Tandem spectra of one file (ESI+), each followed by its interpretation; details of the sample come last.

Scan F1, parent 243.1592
strong (>30%): 243.159 [C13H23O4+ (precursor)] 161.133 [C12H17+ (CH6O4 lost)] 179.143 [C12H19O+ (CH2O2 + H2O lost)]
medium (5-30%): 189.128 [C13H17O+ (3 H2O lost)] 95.086 [C7H11+] 171.117 [C13H15+ (H8O4 lost)] 119.086 [C9H11+] 81.070 [C6H9+] 133.101 [C10H13+] 123.080 [C8H11O+] 207.138 [C13H19O2+ (2 H2O lost)] 137.133 [C10H17+] 105.070 [C8H9+] 121.101 [C9H13+] 225.149 [C13H21O3+ (H2O lost)] 135.117 [C10H15+] 147.117 [C11H15+ (C2H8O4 lost)] 83.086 [C6H11+] 97.065 [C6H9O+]
weak (<5%): 93.070 [C7H9+] 91.054 [C7H7+] 107.086 [C8H11+] 129.070 [C10H9+] 109.065 [C7H9O+] 97.101 [C7H13+] 79.055 [C6H7+] 111.081 [C7H11O+] 197.153 99.080 83.049 137.096 109.101 145.101 141.091 111.044 143.086
C13H23O4+; most likely C13H22O4 as [M+H]+. No structure assigned. RT = 7.8 min

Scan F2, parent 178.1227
strong (>30%): 178.123 [C11H16NO+ (precursor)] 119.049 [C8H7O+ (C3H9N lost)]
medium (5-30%): 91.054 [C7H7+ (C4H9NO lost)]
Ion formula C11H16NO+; adduct and structure open. RT = 7.9 min

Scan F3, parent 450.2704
strong (>30%): 245.138 [C12H21O5+] 227.128 [C12H19O4+] 189.112 [C9H17O4+] 415.235 125.096 [C8H13O+]
medium (5-30%): 97.101 [C7H13+] 397.224 [C21H33O7+ (2 H2O + NH3 lost)] 171.102 [C9H15O3+] 93.070 [C7H9+]
weak (<5%): 279.069 153.092 107.085 284.161 185.954 172.997 376.426 83.086
Tentative composition C21H40NO9+. RT = 7.9 min

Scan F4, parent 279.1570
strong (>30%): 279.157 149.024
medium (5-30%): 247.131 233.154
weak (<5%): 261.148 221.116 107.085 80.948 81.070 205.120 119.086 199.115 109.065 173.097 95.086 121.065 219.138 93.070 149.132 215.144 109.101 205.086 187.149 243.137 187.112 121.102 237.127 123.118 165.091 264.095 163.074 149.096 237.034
Tentative composition C14H24NaO4+. RT = 8.0 min

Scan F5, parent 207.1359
strong (>30%): 207.137 [C11H20NaO2+ (precursor)] 85.029 [C4H5O2+] 123.117 [C9H15+ (C2H5NaO2 lost)]
medium (5-30%): 133.101 [C10H13+ (CH7NaO2 lost)] 147.117 [C11H15+ (H5NaO2 lost)] 189.128 189.091
weak (<5%): 119.086 [C9H11+ (C2H9NaO2 lost)] 81.070 [C6H9+] 149.096 161.133 107.086 105.070 151.076 161.097 91.054 189.164 121.065 165.091 147.080 133.066 116.079 84.911
C11H20NaO2+; most likely C11H20O2 as [M+Na]+. No structure assigned. This ion alone may not settle the call. RT = 8.0 min

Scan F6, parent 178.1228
strong (>30%): 178.123 [C11H16NO+ (precursor)] 119.049 [C8H7O+ (C3H9N lost)]
medium (5-30%): 91.054 [C7H7+ (C4H9NO lost)]
Ion formula C11H16NO+; adduct and structure open. RT = 8.0 min

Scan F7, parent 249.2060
strong (>30%): 161.096 115.112 [C7H15O+] 173.154 [C10H21O2+ (C3H8O2 lost)]
medium (5-30%): 107.086 [C8H11+] 117.091 [C6H13O2+] 231.138 150.068 119.086 [C9H11+] 122.109 203.143 145.102 93.070 [C7H9+] 131.085 203.107 189.091 147.117 [C11H15+] 135.117 [C10H15+] 121.102 [C9H13+] 189.128 191.107 79.055 [C6H7+] 105.070 [C8H9+] 213.128 133.101 [C10H13+] 170.990 109.064 [C7H9O+] 192.081 118.078 175.919
weak (<5%): 85.029 [C4H5O2+]
C13H29O4+; most likely C13H28O4 as [M+H]+. No structure assigned. A better scan would help confirm this. RT = 8.0 min

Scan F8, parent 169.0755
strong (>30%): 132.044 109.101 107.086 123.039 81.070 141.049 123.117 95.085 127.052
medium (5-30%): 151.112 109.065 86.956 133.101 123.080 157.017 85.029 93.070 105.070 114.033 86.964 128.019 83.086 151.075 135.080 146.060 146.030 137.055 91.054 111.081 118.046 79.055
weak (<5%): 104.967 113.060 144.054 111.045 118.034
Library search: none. No confident formula. Fragments with one fitting formula: 105.070 C8H9+, 93.070 C7H9+, 91.054 C7H7+, 79.055 C6H7+. RT = 8.0 min

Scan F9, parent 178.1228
strong (>30%): 178.123 [C11H16NO+ (precursor)] 119.049 [C8H7O+ (C3H9N lost)]
medium (5-30%): 91.054 [C7H7+ (C4H9NO lost)]
Ion formula C11H16NO+; adduct and structure open. RT = 8.1 min.
Candidates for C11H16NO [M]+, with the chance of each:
trimethyl(phenacyl)azanium, C[N+](C)(C)CC(=O)c1ccccc1 (0.28)
(2-formylphenyl)methyl-trimethylazanium, C[N+](C)(C)Cc1ccccc1C=O (0.18)
[(E)-2-(4-hydroxyphenyl)ethenyl]-trimethylazanium, C[N+](C)(C)C=Cc1ccc(O)cc1 (0.13)
trimethyl-(4-methylbenzoyl)azanium, Cc1ccc(C(=O)[N+](C)(C)C)cc1 (0.05)
other (0.36)

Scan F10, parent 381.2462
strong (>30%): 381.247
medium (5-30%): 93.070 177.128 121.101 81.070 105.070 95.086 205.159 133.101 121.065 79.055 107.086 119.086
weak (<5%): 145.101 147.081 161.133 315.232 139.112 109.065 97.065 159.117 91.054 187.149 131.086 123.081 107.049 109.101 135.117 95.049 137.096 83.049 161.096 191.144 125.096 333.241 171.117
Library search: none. Tentative formulas, best first: C22H37O3S+, score 0.54. Assuming C22H37O3S+: fragments: 315.232 C21H31O2+, 205.159 C14H21O+, 191.144 C13H19O+, 187.149 C14H19+, 177.128 C12H17O+, 171.117 C13H15+, 161.133 C12H17+, 161.096 C11H13O+, 159.117 C12H15+, 147.081 C10H11O+, 145.101 C11H13+, 139.112 C9H15O+, 137.096 C9H13O+, 135.117 C10H15+, 133.101 C10H13+, 131.086 C10H11+, 125.096 C8H13O+, 123.081 C8H11O+, 121.101 C9H13+, 121.065 C8H9O+, 119.086 C9H11+, 109.101 C8H13+, 109.065 C7H9O+, 107.086 C8H11+, 107.049 C7H7O+, 105.070 C8H9+, 97.065 C6H9O+, 95.086 C7H11+, 95.049 C6H7O+, 93.070 C7H9+, 91.054 C7H7+, 83.049 C5H7O+, 81.070 C6H9+, 79.055 C6H7+. RT = 8.1 min

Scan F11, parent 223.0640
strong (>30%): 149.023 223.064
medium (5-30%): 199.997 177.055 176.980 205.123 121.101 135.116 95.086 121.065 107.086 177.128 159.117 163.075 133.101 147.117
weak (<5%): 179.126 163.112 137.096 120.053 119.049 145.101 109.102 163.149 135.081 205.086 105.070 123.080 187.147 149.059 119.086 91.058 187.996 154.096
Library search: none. No confident formula. Fragments with one fitting formula: 121.065 C8H9O+, 107.086 C8H11+, 95.086 C7H11+. RT = 8.1 min

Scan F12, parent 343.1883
strong (>30%): 243.099 [C8H20O6P+] 98.984 [H4O4P+] 143.011 [C2H8O5P+] 101.096 [C6H13O+] 83.086 [C6H11+] 343.190 [C14H32O7P+ (precursor)]
medium (5-30%): 125.000 [C2H6O4P+] 199.073 [C6H16O5P+] 187.037 [C4H12O6P+] 89.060 [C4H9O2+] 163.076 [C10H11O2+]
weak (<5%): 105.034 169.027 299.160 225.089 145.123 323.809 159.117 141.055 95.086 283.172
Tentatively bis(2-butoxyethyl) 2-hydroxyethyl phosphate, CCCCOCCOP(=O)(OCCO)OCCOCCCC (C14H31O7P, [M+H]+). RT = 8.2 min.
Candidates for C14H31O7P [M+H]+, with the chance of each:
bis(2-butoxyethyl) 2-hydroxyethyl phosphate, CCCCOCCOP(=O)(OCCO)OCCOCCCC (0.63)
CCCCOCCOCCOP(=O)(O)OCCOCCCC (in silico) (0.05)
other (0.32)

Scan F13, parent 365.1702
strong (>30%): 365.170 [C14H31NaO7P+ (precursor)]
medium (5-30%): 146.982 [C2H5NaO4P+] 265.081 [C8H19NaO6P+] 247.071 [C8H17NaO5P+]
weak (<5%): 164.993 [C2H7NaO5P+] 321.143 [C12H27NaO6P+ (C2H4O lost)] 203.044 [C6H13NaO4P+] 141.089 [C6H14NaO2+] 347.181 221.055 329.173 135.081 177.091 283.168
Likely bis(2-butoxyethyl) 2-hydroxyethyl phosphate, CCCCOCCOP(=O)(OCCO)OCCOCCCC (C14H31O7P, [M+Na]+). Class: Organic phosphoric acids and derivatives. RT = 8.2 min.
Candidates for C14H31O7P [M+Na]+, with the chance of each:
bis(2-butoxyethyl) 2-hydroxyethyl phosphate, CCCCOCCOP(=O)(OCCO)OCCOCCCC (0.74)
other (0.26)

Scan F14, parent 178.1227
strong (>30%): 178.123 [C11H16NO+ (precursor)] 119.049 [C8H7O+ (C3H9N lost)]
medium (5-30%): 91.054 [C7H7+ (C4H9NO lost)]
Ion formula C11H16NO+; adduct and structure open. RT = 8.2 min

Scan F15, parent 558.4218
strong (>30%): 117.091 [C6H13O2+] 175.133 [C9H19O3+]
medium (5-30%): 233.175 [C12H25O4+] 115.076 [C6H11O2+]
weak (<5%): 432.851 99.081 553.880 447.352 152.149 266.079 323.258 137.947
Tentatively PPG (9), CC(O)COC(C)COC(C)COC(C)COC(C)COC(C)COC(C)COC(C)COC(C)CO (C27H56O10, [M+NH4]+). RT = 8.4 min.
Candidates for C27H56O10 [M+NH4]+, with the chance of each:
PPG (9), CC(O)COC(C)COC(C)COC(C)COC(C)COC(C)COC(C)COC(C)COC(C)CO (0.66)
other (0.34)

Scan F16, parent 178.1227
strong (>30%): 178.123 [C11H16NO+ (precursor)] 119.049 [C8H7O+ (C3H9N lost)]
medium (5-30%): 91.054 [C7H7+ (C4H9NO lost)]
Ion formula C11H16NO+; adduct and structure open. RT = 8.4 min

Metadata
Source given for the study: environmental samples
Instrument: Q-Exactive
Preparation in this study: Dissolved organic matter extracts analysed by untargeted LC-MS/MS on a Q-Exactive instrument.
Study design: Non-targeted LC-MS/MS of dissolved organic matter extracts from seawater at a pier. Runs appear to cover different sample volumes or extraction amounts (100, 500, 1000, 1L1g) with five replicates each plus blanks.
Material: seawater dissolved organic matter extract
Method: Q-Exactive LC-MS/MS
Study: DOM Scripps Pier - 02162016
